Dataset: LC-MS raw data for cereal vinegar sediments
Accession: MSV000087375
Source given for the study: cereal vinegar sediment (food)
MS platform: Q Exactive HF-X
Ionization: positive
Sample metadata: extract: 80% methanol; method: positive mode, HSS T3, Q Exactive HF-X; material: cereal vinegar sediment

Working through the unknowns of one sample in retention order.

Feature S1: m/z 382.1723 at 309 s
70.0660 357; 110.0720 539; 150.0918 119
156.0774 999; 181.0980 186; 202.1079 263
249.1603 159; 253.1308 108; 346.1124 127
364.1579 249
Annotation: Tentative composition C16H24N5O6+. This ion alone may not settle the call.
Fragment ions: 253.1308 = C11H17N4O3+ (loss of C5H7NO3); 249.1603 = C14H21N2O2+ (loss of C2H3N3O4); 202.1079 = C9H16NO4+ (loss of C7H8N4O2); 181.0980 = C9H13N2O2+; 156.0774 = C6H10N3O2+; 150.0918 = C9H12NO+; 110.0720 = C5H8N3+; 70.0660 = C4H8N+

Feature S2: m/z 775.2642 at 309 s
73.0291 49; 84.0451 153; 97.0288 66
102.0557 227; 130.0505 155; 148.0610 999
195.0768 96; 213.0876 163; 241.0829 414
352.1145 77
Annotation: Tentative composition C30H43N6O18+.
Fragment ions: 241.0829 = C10H13N2O5+; 213.0876 = C9H13N2O4+; 195.0768 = C9H11N2O3+; 148.0610 = C5H10NO4+; 130.0505 = C5H8NO3+; 102.0557 = C4H8NO2+; 97.0288 = C5H5O2+; 84.0451 = C4H6NO+; 73.0291 = C3H5O2+

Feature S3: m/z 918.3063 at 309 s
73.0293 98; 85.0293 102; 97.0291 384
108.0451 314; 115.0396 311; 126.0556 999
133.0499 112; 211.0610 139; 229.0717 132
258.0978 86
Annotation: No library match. Formula: undetermined. Low-mass fragments fit 126.0556 C6H8NO2+, 115.0396 C5H7O3+, 108.0451 C6H6NO+, 97.0291 C5H5O2+, 85.0293 C4H5O2+, 73.0293 C3H5O2+.

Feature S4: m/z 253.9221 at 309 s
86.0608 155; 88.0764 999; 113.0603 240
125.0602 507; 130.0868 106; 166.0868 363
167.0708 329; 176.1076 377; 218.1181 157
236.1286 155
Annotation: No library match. Formula: undetermined.

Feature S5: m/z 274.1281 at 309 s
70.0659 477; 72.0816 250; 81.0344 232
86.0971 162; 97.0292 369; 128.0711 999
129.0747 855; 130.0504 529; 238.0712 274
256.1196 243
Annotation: Tentative composition C12H20NO6+.
Fragment ions: 256.1196 = C12H18NO5+ (loss of H2O); 130.0504 = C5H8NO3+ (loss of C7H12O3); 128.0711 = C6H10NO2+ (loss of C6H10O4); 97.0292 = C5H5O2+ (loss of C7H15NO4); 86.0971 = C5H12N+ (loss of C7H8O6); 81.0344 = C5H5O+ (loss of C7H15NO5); 72.0816 = C4H10N+; 70.0659 = C4H8N+

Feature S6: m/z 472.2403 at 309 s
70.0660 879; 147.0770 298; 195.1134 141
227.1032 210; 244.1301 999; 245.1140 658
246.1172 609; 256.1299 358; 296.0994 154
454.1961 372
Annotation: Tentative composition C20H34N5O8+.
Fragment ions: 296.0994 = C11H14N5O5+ (loss of C9H20O3); 256.1299 = C11H18N3O4+; 246.1172 = C17H14N2+•; 245.1140 = C10H17N2O5+; 244.1301 = C10H18N3O4+; 227.1032 = C10H15N2O4+; 195.1134 = C10H15N2O2+; 147.0770 = C5H11N2O3+; 70.0660 = C4H8N+

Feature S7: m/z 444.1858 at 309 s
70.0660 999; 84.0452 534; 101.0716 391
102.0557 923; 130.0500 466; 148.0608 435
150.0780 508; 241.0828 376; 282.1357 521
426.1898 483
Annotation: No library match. Formula: undetermined. Losses from the precursor: C6H10O5 to 282.1357. Low-mass fragments fit 150.0780 C6H8N5+, 130.0500 C5H8NO3+, 102.0557 C4H8NO2+, 101.0716 C4H9N2O+, 84.0452 C4H6NO+, 70.0660 C4H8N+.

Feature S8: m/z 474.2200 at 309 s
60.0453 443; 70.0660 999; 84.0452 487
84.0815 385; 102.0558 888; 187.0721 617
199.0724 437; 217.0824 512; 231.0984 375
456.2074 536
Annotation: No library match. Formula: undetermined. Low-mass fragments fit 102.0558 C4H8NO2+, 84.0815 C5H10N+, 84.0452 C4H6NO+, 70.0660 C4H8N+.

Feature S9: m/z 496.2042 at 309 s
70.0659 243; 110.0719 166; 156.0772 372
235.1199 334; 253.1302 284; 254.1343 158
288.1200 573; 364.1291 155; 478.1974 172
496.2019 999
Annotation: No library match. Formula: undetermined. Low-mass fragments fit 156.0772 C6H10N3O2+, 110.0719 C5H8N3+, 70.0659 C4H8N+.

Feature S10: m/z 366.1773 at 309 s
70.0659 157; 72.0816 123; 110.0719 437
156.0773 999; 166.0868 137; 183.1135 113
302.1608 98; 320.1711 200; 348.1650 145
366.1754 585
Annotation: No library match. Formula candidates: C16H24N5O5+, score 0.36. Low-mass fragments fit 156.0773 C6H10N3O2+, 110.0719 C5H8N3+, 72.0816 C4H10N+, 70.0659 C4H8N+.

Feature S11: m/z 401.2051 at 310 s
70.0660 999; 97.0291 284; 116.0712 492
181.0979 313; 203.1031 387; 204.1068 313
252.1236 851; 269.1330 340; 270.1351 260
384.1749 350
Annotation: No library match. Formula: undetermined. Low-mass fragments fit 116.0712 C5H10NO2+, 97.0291 C5H5O2+, 70.0660 C4H8N+.

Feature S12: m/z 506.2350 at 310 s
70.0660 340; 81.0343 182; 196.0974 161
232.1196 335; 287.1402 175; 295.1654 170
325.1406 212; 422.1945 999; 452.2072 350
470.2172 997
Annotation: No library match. Formula: undetermined. Losses from the precursor: 2 H2O to 470.2172. Low-mass fragments fit 81.0343 C5H5O+, 70.0660 C4H8N+.

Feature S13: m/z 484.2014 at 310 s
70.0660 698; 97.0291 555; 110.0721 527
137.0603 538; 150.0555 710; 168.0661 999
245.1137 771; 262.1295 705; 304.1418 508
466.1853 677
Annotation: Tentative composition C19H34NO13+.
Fragment ions: 262.1295 = C11H20NO6+; 168.0661 = C8H10NO3+; 150.0555 = C8H8NO2+; 137.0603 = C8H9O2+; 97.0291 = C5H5O2+; 70.0660 = C4H8N+

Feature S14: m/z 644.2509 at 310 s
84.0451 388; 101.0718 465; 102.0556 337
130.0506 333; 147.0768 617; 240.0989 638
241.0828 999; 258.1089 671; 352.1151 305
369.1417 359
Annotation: Tentative composition C25H38N7O13+.
Fragment ions: 352.1151 = C15H18N3O7+; 258.1089 = C10H16N3O5+; 241.0828 = C10H13N2O5+; 240.0989 = C10H14N3O4+; 147.0768 = C5H11N2O3+; 130.0506 = C5H8NO3+; 102.0556 = C4H8NO2+; 101.0718 = C4H9N2O+; 84.0451 = C4H6NO+

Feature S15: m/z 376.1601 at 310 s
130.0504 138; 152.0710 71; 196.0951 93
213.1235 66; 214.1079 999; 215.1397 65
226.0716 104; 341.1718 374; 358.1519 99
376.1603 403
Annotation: Likely formula C16H25NO9 ([M+H]+, ion C16H26NO9+).
Fragment ions: 376.1603 = C16H26NO9+ precursor; 358.1519 = C16H24NO8+ (loss of H2O); 226.0716 = C10H12NO5+ (loss of C6H14O4); 214.1079 = C10H16NO4+ (loss of C6H10O5); 152.0710 = C8H10NO2+; 130.0504 = C5H8NO3+

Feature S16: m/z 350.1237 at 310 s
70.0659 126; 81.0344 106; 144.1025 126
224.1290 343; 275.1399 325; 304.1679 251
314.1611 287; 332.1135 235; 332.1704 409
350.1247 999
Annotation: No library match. Formula: undetermined. Low-mass fragments fit 144.1025 C7H14NO2+, 81.0344 C5H5O+, 70.0659 C4H8N+.

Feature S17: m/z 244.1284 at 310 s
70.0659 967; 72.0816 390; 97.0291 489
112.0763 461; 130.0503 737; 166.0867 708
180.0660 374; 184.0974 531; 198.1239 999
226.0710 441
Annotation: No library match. Formula: undetermined. Losses from the precursor: CH2O2 to 198.1239. Low-mass fragments fit 130.0503 C5H8NO3+, 112.0763 C6H10NO+, 97.0291 C5H5O2+, 72.0816 C4H10N+, 70.0659 C4H8N+.

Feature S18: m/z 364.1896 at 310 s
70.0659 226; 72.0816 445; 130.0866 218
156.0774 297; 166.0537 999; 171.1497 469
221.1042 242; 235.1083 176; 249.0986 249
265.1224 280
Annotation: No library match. Formula candidates: C15H30N3O5S+, score 0.16. Low-mass fragments fit 171.1497 C9H19N2O+, 156.0774 C6H10N3O2+, 130.0866 C6H12NO2+, 72.0816 C4H10N+, 70.0659 C4H8N+.

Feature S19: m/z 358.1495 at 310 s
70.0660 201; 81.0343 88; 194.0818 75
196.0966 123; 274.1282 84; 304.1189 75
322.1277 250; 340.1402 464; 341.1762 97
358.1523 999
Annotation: Tentative composition C16H24NO8+.
Fragment ions: 358.1523 = C16H24NO8+ precursor; 340.1402 = C16H22NO7+ (loss of H2O); 304.1189 = C16H18NO5+ (loss of 3 H2O); 194.0818 = C10H12NO3+ (loss of C6H12O5); 81.0343 = C5H5O+; 70.0660 = C4H8N+

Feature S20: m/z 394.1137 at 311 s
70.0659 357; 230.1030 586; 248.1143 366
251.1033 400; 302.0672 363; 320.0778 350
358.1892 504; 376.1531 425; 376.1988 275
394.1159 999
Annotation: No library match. Formula: undetermined. Low-mass fragments fit 70.0659 C4H8N+.

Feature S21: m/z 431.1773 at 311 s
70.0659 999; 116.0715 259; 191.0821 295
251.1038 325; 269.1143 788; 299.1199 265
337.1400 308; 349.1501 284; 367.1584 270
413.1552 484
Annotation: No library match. Formula: undetermined. Low-mass fragments fit 116.0715 C5H10NO2+, 70.0659 C4H8N+.

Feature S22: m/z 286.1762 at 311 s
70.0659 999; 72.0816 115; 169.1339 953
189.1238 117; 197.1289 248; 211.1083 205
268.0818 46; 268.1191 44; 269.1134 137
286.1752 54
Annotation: [M+H]+ of C13H23N3O4; a weak lead is Pro-Val-Ala, CC(NC(=O)C(NC(=O)C1CCCN1)C(C)C)C(=O)O or something close to it.
Candidates for C13H23N3O4 [M+H]+, with the chance of each: Pro-Val-Ala, CC(NC(=O)C(NC(=O)C1CCCN1)C(C)C)C(=O)O (0.16); other (0.84)
Fragment ions: 286.1752 = C13H24N3O4+ precursor; 211.1083 = C10H15N2O3+ (loss of C3H9NO); 197.1289 = C10H17N2O2+ (loss of C3H7NO2); 189.1238 = C8H17N2O3+ (loss of C5H7NO); 169.1339 = C9H17N2O+ (loss of C4H7NO3); 72.0816 = C4H10N+; 70.0659 = C4H8N+

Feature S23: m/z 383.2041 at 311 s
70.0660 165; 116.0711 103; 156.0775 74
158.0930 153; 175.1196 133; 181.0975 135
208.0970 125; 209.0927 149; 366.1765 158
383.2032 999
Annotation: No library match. Formula: undetermined. Low-mass fragments fit 158.0930 C6H12N3O2+, 156.0775 C6H10N3O2+, 116.0711 C5H10NO2+, 70.0660 C4H8N+.

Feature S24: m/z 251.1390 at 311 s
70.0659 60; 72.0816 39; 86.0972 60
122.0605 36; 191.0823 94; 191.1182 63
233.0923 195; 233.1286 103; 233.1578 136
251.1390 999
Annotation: Tentative composition C13H19N2O3+. Possibly formed in the source.
Fragment ions: 251.1390 = C13H19N2O3+ precursor; 233.1286 = C13H17N2O2+ (loss of H2O); 191.1182 = C11H15N2O+ (loss of C2H4O2); 191.0823 = C10H11N2O2+ (loss of C3H8O); 122.0605 = C7H8NO+ (loss of C6H11NO2); 86.0972 = C5H12N+ (loss of C8H7NO3); 72.0816 = C4H10N+ (loss of C9H9NO3); 70.0659 = C4H8N+ (loss of C9H11NO3)

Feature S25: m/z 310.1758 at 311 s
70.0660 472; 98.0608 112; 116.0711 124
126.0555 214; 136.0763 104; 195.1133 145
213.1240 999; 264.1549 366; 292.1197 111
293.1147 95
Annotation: [M+H]+ of C15H23N3O4; a weak lead is Pro-Pro-Pro, O=C(O)C1CCCN1C(=O)C1CCCN1C(=O)C1CCCN1 or something close to it. Class: Polypeptides.
Candidates for C15H23N3O4 [M+H]+, with the chance of each: Pro-Pro-Pro, O=C(O)C1CCCN1C(=O)C1CCCN1C(=O)C1CCCN1 (0.29); other (0.71)
Fragment ions: 213.1240 = C10H17N2O3+ (loss of C5H7NO); 195.1133 = C10H15N2O2+ (loss of C5H9NO2); 136.0763 = C8H10NO+ (loss of C7H14N2O3); 126.0555 = C6H8NO2+ (loss of C9H16N2O2); 116.0711 = C5H10NO2+ (loss of C10H14N2O2); 98.0608 = C5H8NO+; 70.0660 = C4H8N+

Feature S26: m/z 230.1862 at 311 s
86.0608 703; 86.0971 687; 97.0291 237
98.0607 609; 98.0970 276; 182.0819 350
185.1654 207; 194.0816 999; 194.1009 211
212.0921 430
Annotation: Tentative composition C11H24N3O2+. This spectrum alone may not be enough to confirm it.
Fragment ions: 185.1654 = C10H21N2O+ (loss of CH3NO); 98.0970 = C6H12N+ (loss of C5H12N2O2); 98.0607 = C5H8NO+ (loss of C6H16N2O); 97.0291 = C5H5O2+ (loss of C6H19N3); 86.0971 = C5H12N+ (loss of C6H12N2O2); 86.0608 = C4H8NO+ (loss of C7H16N2O)

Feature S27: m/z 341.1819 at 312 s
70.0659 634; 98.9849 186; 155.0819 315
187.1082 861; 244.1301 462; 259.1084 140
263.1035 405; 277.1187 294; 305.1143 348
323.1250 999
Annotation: Likely formula C15H24N4O5 ([M+H]+, ion C15H25N4O5+).
Candidates for C15H24N4O5 [M+H]+, with the chance of each: CC(NC(=O)C1CCCN1C(=O)CNC(=O)C1CCCN1)C(=O)O (0.30); O=C(CCNC(=O)C1CCCN1)NCC(=O)N1CCCC1C(=O)O (0.05); CC(NC(=O)CNC(=O)C1CCCN1)C(=O)N1CCCC1C(=O)O (in silico) (0.03); other (0.62)
Fragment ions: 277.1187 = C14H17N2O4+ (loss of CH8N2O); 263.1035 = C13H15N2O4+ (loss of C2H10N2O); 259.1084 = C14H15N2O3+ (loss of CH10N2O2); 244.1301 = C10H18N3O4+ (loss of C5H7NO); 187.1082 = C8H15N2O3+ (loss of C7H10N2O2); 155.0819 = C7H11N2O2+ (loss of C8H14N2O3); 70.0659 = C4H8N+

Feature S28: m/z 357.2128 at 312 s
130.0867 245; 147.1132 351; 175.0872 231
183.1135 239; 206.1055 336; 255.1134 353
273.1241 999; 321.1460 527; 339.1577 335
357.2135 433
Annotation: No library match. Formula: undetermined. Low-mass fragments fit 147.1132 C6H15N2O2+, 130.0867 C6H12NO2+.

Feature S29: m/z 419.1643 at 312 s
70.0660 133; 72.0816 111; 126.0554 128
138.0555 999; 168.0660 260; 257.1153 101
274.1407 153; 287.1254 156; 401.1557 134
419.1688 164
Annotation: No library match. Formula: undetermined. Losses from the precursor: H2O to 401.1557. Low-mass fragments fit 168.0660 C8H10NO3+, 138.0555 C7H8NO2+, 126.0554 C6H8NO2+, 72.0816 C4H10N+, 70.0660 C4H8N+.

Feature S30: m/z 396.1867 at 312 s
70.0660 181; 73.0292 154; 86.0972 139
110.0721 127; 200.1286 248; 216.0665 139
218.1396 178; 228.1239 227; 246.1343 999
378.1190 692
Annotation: Tentative composition C16H30NO10+. This ion alone may not settle the call.
Fragment ions: 246.1343 = C11H20NO5+ (loss of C5H10O5); 228.1239 = C11H18NO4+ (loss of C5H12O6); 218.1396 = C10H20NO4+ (loss of C6H10O6); 216.0665 = C12H10NO3+ (loss of C4H20O7); 200.1286 = C10H18NO3+ (loss of C6H12O7); 86.0972 = C5H12N+; 73.0292 = C3H5O2+; 70.0660 = C4H8N+
